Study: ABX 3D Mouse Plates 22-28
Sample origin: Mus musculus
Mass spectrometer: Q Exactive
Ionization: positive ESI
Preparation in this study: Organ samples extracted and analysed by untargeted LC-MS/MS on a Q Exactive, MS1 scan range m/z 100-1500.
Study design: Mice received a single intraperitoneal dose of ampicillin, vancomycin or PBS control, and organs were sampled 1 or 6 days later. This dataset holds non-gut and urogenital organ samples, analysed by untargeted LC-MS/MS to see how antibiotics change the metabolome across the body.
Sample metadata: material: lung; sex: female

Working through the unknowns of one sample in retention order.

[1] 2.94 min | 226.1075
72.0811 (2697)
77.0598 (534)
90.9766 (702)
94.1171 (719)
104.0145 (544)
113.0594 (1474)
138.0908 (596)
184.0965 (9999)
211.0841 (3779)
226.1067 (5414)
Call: Likely formula C11H15NO4 ([M+H]+, ion C11H16NO4+). Confidence 0.72.
Peaks:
m/z 226.1067 precursor
m/z 211.0841 C10H13NO4+•
m/z 184.0965 C9H14NO3+ (loss of C2H2O)
m/z 138.0908 C8H12NO+ (loss of C3H4O3)
m/z 113.0594 C6H9O2+ (loss of C5H7NO2)
m/z 77.0598 C3H9O2+ (loss of C8H7NO2)
m/z 72.0811 C4H10N+ (loss of C7H6O4)
Candidates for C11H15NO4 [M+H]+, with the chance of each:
N-(3,4,5-trimethoxyphenyl)acetamide, COc1cc(NC(C)=O)cc(OC)c1OC, p=18%
1-(2-amino-3,4,5-trimethoxyphenyl)ethanone, COc1cc(C(C)=O)c(N)c(OC)c1OC, p=16%
other, p=66%

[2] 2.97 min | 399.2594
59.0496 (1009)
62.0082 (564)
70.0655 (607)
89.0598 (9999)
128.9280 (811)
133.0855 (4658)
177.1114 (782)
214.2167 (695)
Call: Tentative composition C18H39O9+. This ion alone may not settle the call. Confidence 0.59.
Peaks:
m/z 177.1114 C8H17O4+
m/z 133.0855 C6H13O3+
m/z 89.0598 C4H9O2+
m/z 59.0496 C3H7O+

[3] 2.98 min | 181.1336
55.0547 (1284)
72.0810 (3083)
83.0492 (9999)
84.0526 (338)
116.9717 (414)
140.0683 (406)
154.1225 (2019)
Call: Likely formula C10H16N2O ([M+H]+, ion C10H17N2O+). Confidence 0.72.
Peaks:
m/z 154.1225 C9H16NO+ (loss of HCN)
m/z 83.0492 C5H7O+ (loss of C5H10N2)
m/z 72.0810 C4H10N+ (loss of C6H7NO)
m/z 55.0547 C4H7+ (loss of C6H10N2O)

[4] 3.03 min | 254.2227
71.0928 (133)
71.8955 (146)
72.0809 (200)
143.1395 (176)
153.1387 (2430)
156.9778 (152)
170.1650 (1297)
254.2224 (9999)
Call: Candidate ion formulas, none certain: C14H28N3O+ (score 0.52, explains 67%). If C14H28N3O+: fragment formulas: 170.1650 C9H20N3+, 153.1387 C9H17N2+, 72.0809 C4H10N+. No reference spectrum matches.

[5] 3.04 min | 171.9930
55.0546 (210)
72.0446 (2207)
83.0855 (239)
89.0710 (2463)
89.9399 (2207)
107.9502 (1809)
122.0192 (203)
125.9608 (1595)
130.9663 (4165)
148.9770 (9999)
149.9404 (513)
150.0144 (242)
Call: Likely inorganic or metal-containing ion. Confidence 0.80.

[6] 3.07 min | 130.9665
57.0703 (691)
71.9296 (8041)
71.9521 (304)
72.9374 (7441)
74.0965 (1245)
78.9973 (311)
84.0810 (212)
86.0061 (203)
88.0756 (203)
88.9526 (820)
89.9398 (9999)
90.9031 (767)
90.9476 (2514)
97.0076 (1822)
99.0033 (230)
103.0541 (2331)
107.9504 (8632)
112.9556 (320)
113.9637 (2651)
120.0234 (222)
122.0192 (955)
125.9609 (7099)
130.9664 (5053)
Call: Likely inorganic or metal-containing ion. Confidence 0.80.

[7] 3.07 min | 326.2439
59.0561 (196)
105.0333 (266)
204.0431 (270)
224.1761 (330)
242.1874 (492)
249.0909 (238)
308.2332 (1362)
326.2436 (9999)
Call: Likely formula C17H31N3O3 ([M+H]+, ion C17H32N3O3+). Confidence 0.73.
Peaks:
m/z 326.2436 precursor
m/z 308.2332 C17H30N3O2+ (loss of H2O)
m/z 224.1761 C12H22N3O+ (loss of C5H10O2)
m/z 105.0333 C7H5O+

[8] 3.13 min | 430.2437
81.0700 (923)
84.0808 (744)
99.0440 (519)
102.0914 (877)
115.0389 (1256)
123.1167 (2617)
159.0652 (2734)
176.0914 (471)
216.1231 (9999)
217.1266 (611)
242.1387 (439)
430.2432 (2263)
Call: Likely COC(=O)CCC(=O)OCCN1C(C)(C)CC(OC(=O)CCC(=O)OC)CC1(C)C (C21H35NO8, [M+H]+). Confidence 0.78.
Peaks:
m/z 430.2432 precursor
m/z 242.1387 C12H20NO4+ (loss of C9H16O4)
m/z 216.1231 C10H18NO4+
m/z 176.0914 C7H14NO4+
m/z 159.0652 C7H11O4+ from *CCOC(=O)CCC(=O)OC
m/z 123.1167 C9H15+
m/z 115.0389 C5H7O3+ from *C(=O)CCC(=O)OC
m/z 102.0914 C5H12NO+
m/z 99.0440 C5H7O2+
m/z 84.0808 C5H10N+ tetrahydropyridinium (piperidine type)
m/z 81.0700 C6H9+
Candidates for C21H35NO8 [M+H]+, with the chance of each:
COC(=O)CCC(=O)OCCN1C(C)(C)CC(OC(=O)CCC(=O)OC)CC1(C)C, p=78%
other, p=22%

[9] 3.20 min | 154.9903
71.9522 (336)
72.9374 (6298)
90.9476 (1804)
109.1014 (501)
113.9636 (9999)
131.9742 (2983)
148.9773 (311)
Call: Likely inorganic or metal-containing ion. Confidence 0.80.

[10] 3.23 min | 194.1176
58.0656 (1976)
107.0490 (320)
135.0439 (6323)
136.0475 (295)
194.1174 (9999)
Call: Tentatively (4-carboxyphenyl)methyl-trimethylazanium, C[N+](C)(C)Cc1ccc(C(=O)O)cc1 (C11H16NO2, [M]+). Confidence 0.58.
Peaks:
m/z 194.1174 precursor
m/z 135.0439 C8H7O2+ (loss of C3H9N)
m/z 107.0490 C7H7O+ (loss of C4H9NO)
m/z 58.0656 C3H8N+ (loss of C8H8O2)
Candidates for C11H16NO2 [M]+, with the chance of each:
(4-carboxyphenyl)methyl-trimethylazanium, C[N+](C)(C)Cc1ccc(C(=O)O)cc1, p=58%
(3-carboxyphenyl)methyl-trimethylazanium, C[N+](C)(C)Cc1cccc(C(=O)O)c1, p=6%
other, p=36%

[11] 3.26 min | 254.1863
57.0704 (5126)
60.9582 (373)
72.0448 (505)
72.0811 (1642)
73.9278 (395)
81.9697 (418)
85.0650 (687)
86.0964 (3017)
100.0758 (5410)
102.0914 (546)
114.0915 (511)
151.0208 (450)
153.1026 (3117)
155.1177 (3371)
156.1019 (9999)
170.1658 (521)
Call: Candidate ion formulas, none certain: C13H24N3O2+ (score 0.79, explains 88%). Top candidate: [M+H]+ of C13H23N3O2. If C13H24N3O2+: assigned ions: 170.1658 C9H20N3+, 156.1019 C8H14NO2+, 155.1177 C8H15N2O+, 153.1026 C8H13N2O+, 114.0915 C6H12NO+, 102.0914 C5H12NO+, 100.0758 C5H10NO+, 86.0964 C5H12N+, 85.0650 C5H9O+, 72.0811 C4H10N+, 72.0448 C3H6NO+, 57.0704 C4H9+. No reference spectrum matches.

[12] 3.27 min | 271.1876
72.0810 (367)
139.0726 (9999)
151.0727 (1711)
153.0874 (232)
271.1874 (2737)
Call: Formula: undetermined. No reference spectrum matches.

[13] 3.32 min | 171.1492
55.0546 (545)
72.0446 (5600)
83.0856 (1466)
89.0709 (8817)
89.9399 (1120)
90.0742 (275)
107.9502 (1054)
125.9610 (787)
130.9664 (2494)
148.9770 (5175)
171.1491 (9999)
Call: Tentatively 3-Cyclohexyl-1,1-dimethylurea, CN(C)C(=O)NC1CCCCC1 (C9H18N2O, [M+H]+). Confidence 0.60.
Peaks:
m/z 171.1491 precursor
m/z 89.0709 C3H9N2O+ (loss of C6H10)
m/z 83.0856 C6H11+ (loss of C3H8N2O)
m/z 72.0446 C3H6NO+ (loss of C6H13N)
m/z 55.0546 C4H7+ (loss of C5H12N2O)
Candidates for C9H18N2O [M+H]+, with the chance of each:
3-Cyclohexyl-1,1-dimethylurea, CN(C)C(=O)NC1CCCCC1, p=60%
other, p=40%

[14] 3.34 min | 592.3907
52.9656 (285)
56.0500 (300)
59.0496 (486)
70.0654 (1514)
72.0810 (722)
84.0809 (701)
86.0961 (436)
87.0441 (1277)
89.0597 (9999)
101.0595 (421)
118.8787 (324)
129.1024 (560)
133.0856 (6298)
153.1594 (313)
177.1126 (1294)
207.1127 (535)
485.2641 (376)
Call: Likely formula C26H54O13 ([M+NH4]+, ion C26H58NO13+). Confidence 0.80.
Peaks:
m/z 177.1126 C8H17O4+
m/z 133.0856 C6H13O3+
m/z 101.0595 C5H9O2+
m/z 89.0597 C4H9O2+
m/z 87.0441 C4H7O2+
m/z 59.0496 C3H7O+
Candidates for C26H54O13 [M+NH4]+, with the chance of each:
CCOCCOCCOCCOCCOCCOCCOCCOCCOCCOCCOCCOCCO, p=16%
OCCOCCOCCOCCOCCOCCCCOCCOCCOCCOCCOCCOCCO, p=9%
other, p=75%

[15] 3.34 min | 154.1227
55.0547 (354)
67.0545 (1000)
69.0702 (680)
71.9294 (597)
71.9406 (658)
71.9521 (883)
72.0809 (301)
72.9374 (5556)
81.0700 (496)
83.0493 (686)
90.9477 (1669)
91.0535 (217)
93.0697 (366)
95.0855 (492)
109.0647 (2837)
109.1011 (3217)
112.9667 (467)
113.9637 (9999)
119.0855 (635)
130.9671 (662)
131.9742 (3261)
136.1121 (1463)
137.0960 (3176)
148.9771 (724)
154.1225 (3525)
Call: Composition C9H16NO+; not identified further. Much of the strong signal is not assigned to this ion.

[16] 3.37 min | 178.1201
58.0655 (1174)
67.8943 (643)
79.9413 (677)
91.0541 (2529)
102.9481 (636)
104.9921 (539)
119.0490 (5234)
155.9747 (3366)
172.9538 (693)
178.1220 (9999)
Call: Likely formula C11H15NO ([M+H]+, ion C11H16NO+). Confidence 0.86.
Peaks:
m/z 178.1220 precursor
m/z 119.0490 C8H7O+ (loss of C3H9N)
m/z 91.0541 C7H7+ (loss of C4H9NO)
m/z 58.0655 C3H8N+ (loss of C8H8O)

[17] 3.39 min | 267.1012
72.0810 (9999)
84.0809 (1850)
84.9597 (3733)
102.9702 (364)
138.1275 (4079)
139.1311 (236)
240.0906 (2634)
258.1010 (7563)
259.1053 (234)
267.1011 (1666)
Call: Neutral losses: HCN to 240.0906. By mass alone: 138.1275 C9H16N+, 84.0809 C5H10N+, 72.0810 C4H10N+. Commonly read as 84.0809 (lysine or pipecolate immonium), though other structures fit. Formula: undetermined. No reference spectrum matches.

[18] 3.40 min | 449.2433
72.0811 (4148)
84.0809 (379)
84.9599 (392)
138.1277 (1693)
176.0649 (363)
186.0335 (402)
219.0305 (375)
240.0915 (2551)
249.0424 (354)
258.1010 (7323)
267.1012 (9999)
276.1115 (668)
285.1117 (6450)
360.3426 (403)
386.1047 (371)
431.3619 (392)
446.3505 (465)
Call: By mass alone: 138.1277 C9H16N+, 72.0811 C4H10N+. Formula: undetermined. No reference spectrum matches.

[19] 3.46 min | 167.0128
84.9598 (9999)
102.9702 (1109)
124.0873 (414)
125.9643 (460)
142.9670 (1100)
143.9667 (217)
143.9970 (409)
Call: Likely inorganic or metal-containing ion. Confidence 0.80.
